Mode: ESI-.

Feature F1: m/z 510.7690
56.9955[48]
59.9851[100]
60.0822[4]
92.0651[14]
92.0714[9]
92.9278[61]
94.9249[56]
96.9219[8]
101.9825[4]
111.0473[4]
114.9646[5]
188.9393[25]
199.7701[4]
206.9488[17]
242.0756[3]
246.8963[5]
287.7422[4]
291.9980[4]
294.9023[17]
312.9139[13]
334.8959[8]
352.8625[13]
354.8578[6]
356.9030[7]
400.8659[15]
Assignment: Likely inorganic or metal-containing ion. It comes off at 921 s. Collision energy 77.

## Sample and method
Instrument: Thermo Q Exactive Orbitrap
Preparation in this study: Cells quenched with liquid nitrogen, extracted with ice-cold methanol by freeze/thaw cycles, dried and resuspended. ZIC-pHILIC HILIC on Dionex 3000 with Q Exactive Orbitrap, positive/negative polarity switching, full scan.
Run type: pooled QC
Method: MS/MS negative mode
Run details: material: Cultured cells; chromatography: HILIC; SeQuant ZIC-pHILIC (150 x 4.2 mm, 5 um)
Study: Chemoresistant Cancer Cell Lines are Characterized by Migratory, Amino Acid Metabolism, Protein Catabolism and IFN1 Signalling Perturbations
